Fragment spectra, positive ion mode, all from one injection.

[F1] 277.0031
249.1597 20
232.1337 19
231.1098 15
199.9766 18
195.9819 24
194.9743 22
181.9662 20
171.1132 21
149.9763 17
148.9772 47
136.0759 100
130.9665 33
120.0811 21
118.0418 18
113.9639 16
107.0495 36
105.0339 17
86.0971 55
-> By mass alone: 107.0495 C7H7O+. No confident formula. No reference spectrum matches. Retention time: 5.1 min.

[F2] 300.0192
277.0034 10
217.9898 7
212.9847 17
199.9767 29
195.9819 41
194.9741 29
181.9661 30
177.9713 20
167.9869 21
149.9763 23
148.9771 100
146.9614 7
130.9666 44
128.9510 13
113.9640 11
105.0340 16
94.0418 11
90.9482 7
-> Likely inorganic or metal-containing ion. Retention time: 5.3 min.

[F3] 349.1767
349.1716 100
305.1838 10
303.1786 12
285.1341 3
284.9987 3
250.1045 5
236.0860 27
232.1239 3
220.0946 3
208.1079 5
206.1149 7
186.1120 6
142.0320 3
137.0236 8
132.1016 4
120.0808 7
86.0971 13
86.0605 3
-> By mass alone: 120.0808 C8H10N+, 86.0971 C5H12N+, 86.0605 C4H8NO+. No confident formula. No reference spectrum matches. Retention time: 4.9 min.

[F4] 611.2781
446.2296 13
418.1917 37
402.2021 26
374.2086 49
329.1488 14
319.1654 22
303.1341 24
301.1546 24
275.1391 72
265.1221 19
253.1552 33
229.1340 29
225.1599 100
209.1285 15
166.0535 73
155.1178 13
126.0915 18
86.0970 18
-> By mass alone: 126.0915 C7H12NO+, 86.0970 C5H12N+. No confident formula. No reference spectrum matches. Retention time: 4.5 min.

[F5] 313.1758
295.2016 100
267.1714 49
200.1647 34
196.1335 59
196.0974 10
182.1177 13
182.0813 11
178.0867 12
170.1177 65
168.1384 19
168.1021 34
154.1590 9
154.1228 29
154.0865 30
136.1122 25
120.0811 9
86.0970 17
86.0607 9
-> Ion C15H25N2O5+, likely [M+H]+ of C15H24N2O5; structure open. Class: Carboxylic acids and derivatives. Retention time: 4.5 min.
Assigned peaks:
  86.0607 C4H8NO+
  86.0970 C5H12N+
  120.0811 C8H10N+
  136.1122 C9H14N+
  154.0865 C8H12NO2+
  154.1228 C9H16NO+
  154.1590 C10H20N+
  168.1021 C9H14NO2+
  168.1384 C10H18NO+
  170.1177 C9H16NO2+
  178.0867 C10H12NO2+
  182.0813 C9H12NO3+
  182.1177 C10H16NO2+
  196.0974 C10H14NO3+
  196.1335 C11H18NO2+
  200.1647 C11H22NO2+
  267.1714 C14H23N2O3+ (CH2O2 lost)

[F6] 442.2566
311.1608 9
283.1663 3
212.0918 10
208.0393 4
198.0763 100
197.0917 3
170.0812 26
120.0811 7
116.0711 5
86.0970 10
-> Formula candidates: C19H41NO8P+ 0.84. The first would be C19H40NO8P as [M+H]+. If C19H41NO8P+: fragment formulas: 311.1608 C13H28O6P+, 212.0918 C10H14NO4+, 198.0763 C9H12NO4+, 170.0812 C8H12NO3+, 120.0811 C8H10N+, 116.0711 C5H10NO2+, 86.0970 C5H12N+. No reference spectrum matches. Retention time: 4.2 min.

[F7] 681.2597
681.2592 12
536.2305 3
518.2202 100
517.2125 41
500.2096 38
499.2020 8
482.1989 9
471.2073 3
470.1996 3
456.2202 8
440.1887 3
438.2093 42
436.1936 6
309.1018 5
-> Formula candidates: C34H41N4O9S+ 0.11. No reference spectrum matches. Retention time: 5.0 min.

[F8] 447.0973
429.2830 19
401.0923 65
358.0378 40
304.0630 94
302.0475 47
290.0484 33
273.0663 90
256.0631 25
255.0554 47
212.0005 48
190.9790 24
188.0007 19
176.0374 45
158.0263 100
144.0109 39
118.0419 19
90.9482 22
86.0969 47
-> Neutral losses: CH2O2 to 401.0923. By mass alone: 86.0969 C5H12N+. Formula candidates: C19H19N4O7S+ 0.30. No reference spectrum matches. Retention time: 5.2 min.

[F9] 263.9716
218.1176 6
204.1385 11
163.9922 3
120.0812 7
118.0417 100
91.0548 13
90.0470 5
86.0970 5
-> No confident formula. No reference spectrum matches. Retention time: 5.0 min.

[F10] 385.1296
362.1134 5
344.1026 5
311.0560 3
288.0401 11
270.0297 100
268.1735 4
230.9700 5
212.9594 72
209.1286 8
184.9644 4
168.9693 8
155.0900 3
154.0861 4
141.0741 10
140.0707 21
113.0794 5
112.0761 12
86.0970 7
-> By mass alone: 112.0761 C6H10NO+, 86.0970 C5H12N+. No confident formula. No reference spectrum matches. Retention time: 4.2 min.

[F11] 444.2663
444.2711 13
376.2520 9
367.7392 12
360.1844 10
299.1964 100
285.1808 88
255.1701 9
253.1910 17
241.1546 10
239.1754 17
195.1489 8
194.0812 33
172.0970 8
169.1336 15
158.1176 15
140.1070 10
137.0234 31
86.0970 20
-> By mass alone: 86.0970 C5H12N+. No confident formula. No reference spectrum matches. Retention time: 5.1 min.

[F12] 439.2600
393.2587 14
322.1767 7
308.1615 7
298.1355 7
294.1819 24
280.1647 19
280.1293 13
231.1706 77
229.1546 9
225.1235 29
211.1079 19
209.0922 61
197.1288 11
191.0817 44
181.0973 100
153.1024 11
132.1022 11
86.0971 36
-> Best ion formula, uncertain: C26H35N2O4+. Another ion of the same compound would help confirm this. Retention time: 4.5 min.
Assigned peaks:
  86.0971 C5H12N+
  132.1022 C6H14NO2+
  153.1024 C8H13N2O+
  181.0973 C9H13N2O2+
  191.0817 C10H11N2O2+
  197.1288 C10H17N2O2+
  209.0922 C10H13N2O3+
  211.1079 C10H15N2O3+
  225.1235 C11H17N2O3+
  229.1546 C11H21N2O3+
  231.1706 C11H23N2O3+
  294.1819 C17H26O4+•

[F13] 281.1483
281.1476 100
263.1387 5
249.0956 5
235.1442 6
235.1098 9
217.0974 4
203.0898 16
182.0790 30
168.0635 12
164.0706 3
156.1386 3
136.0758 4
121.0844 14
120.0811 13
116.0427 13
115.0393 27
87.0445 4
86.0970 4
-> Neutral losses: H2O to 263.1387. By mass alone: 156.1386 C9H18NO+, 136.0758 C8H10NO+, 120.0811 C8H10N+, 115.0393 C5H7O3+, 87.0445 C4H7O2+, 86.0970 C5H12N+. No confident formula. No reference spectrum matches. Retention time: 4.2 min.

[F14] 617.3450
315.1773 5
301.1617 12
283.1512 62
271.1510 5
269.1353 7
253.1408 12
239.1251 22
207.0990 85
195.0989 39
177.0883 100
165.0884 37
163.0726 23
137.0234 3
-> Best ion formula, uncertain: C23H45N12O8+. Retention time: 5.2 min.
Assigned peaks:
  163.0726 C6H7N6+
  165.0884 C6H9N6+
  177.0883 C7H9N6+
  195.0989 C7H11N6O+
  207.0990 C8H11N6O+
Candidates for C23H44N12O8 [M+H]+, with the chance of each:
  COCN(COC)c1nc(NCNc2nc(N(COC)COC)nc(N(COC)COC)n2)nc(N(COC)COC)n1, p=21%
  other, p=79%

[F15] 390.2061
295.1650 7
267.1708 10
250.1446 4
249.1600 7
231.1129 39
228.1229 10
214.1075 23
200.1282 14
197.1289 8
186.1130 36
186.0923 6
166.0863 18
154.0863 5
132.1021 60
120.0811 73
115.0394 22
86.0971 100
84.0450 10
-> By mass alone: 132.1021 C6H14NO2+, 120.0811 C8H10N+, 115.0394 C5H7O3+, 86.0971 C5H12N+, 84.0450 C4H6NO+. Formula candidates: C17H32N3O5S+ 0.23. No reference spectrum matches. Retention time: 4.4 min.

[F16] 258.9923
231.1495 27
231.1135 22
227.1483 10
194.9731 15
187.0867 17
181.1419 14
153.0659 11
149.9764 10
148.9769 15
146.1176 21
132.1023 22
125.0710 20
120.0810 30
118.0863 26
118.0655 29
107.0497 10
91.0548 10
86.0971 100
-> By mass alone: 107.0497 C7H7O+, 91.0548 C7H7+. No confident formula. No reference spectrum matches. Retention time: 5.0 min.

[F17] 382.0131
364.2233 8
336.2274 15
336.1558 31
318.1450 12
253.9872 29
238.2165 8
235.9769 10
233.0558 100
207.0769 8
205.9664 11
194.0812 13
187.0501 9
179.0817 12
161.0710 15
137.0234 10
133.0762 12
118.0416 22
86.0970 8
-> By mass alone: 133.0762 C8H9N2+, 86.0970 C5H12N+. No confident formula. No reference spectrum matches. Retention time: 5.0 min.

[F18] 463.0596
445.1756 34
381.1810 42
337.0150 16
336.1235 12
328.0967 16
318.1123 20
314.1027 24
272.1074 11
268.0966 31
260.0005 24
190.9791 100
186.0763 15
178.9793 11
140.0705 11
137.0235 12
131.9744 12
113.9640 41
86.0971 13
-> By mass alone: 86.0971 C5H12N+. No confident formula. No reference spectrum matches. Retention time: 5.1 min.

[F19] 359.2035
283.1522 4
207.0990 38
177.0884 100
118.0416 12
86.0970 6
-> Best ion formula, uncertain: C14H27N6O5+. Another ion of the same compound would help confirm this. Retention time: 5.1 min.
Assigned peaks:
  86.0970 C5H12N+
  118.0416 C8H6O+•
  177.0884 C7H9N6+
  283.1522 C11H19N6O3+ (C3H8O2 lost)

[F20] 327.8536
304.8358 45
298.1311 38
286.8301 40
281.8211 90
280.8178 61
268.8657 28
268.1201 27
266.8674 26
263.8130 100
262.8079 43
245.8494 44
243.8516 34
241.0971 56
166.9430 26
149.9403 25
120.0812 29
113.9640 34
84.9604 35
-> Likely inorganic or metal-containing ion. Retention time: 5.7 min.

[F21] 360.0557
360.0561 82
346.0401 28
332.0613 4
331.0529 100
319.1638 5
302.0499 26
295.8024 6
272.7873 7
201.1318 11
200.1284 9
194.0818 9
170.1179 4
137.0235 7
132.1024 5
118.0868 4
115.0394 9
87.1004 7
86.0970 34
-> Formula candidates: C13H14NO11+ 0.85. If C13H14NO11+: main product ions: 346.0401 C12H12NO11+, 332.0613 C12H14NO10+, 302.0499 C11H12NO9+, 194.0818 C10H12NO3+, 137.0235 C7H5O3+, 115.0394 C5H7O3+. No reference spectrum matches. Retention time: 4.7 min.

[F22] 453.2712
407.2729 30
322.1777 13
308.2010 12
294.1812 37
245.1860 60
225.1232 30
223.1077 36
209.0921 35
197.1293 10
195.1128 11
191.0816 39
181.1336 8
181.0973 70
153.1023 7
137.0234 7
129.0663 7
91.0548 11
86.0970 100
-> By mass alone: 129.0663 C5H9N2O2+, 91.0548 C7H7+, 86.0970 C5H12N+. Formula candidates: C22H37N4O6+ 0.20. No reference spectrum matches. Retention time: 4.8 min.

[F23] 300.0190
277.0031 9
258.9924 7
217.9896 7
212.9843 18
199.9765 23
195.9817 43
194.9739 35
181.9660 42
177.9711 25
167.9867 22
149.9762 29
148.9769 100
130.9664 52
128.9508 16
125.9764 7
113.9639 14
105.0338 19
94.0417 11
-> Likely inorganic or metal-containing ion. Retention time: 4.9 min.

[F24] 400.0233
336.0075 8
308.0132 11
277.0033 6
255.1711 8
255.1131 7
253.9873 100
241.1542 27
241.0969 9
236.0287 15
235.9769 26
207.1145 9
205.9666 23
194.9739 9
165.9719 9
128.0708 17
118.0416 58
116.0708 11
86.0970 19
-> By mass alone: 128.0708 C6H10NO2+, 116.0708 C5H10NO2+, 86.0970 C5H12N+. No confident formula. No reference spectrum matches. Retention time: 5.0 min.

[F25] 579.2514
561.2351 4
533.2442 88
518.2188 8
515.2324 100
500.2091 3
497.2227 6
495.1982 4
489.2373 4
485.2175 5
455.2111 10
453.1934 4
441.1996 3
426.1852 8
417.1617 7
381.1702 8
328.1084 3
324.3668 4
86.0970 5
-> Neutral losses: CH2O2 to 533.2442. By mass alone: 86.0970 C5H12N+. Formula candidates: C35H35N2O6+ 0.30. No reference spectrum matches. Retention time: 5.7 min.

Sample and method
Organism or sample type: Alteromonas
Instrument: Q Exactive
Preparation in this study: Culture extracts, PPL solid-phase extraction, with or without acidification to pH 2; Q Exactive DDA-MS/MS, native ESI with or without post-column iron addition.
Sample: method: native ESI with post-column iron addition; genotype: wild type; medium: iron-free medium; extract: PPL SPE, acidified to pH 2
Data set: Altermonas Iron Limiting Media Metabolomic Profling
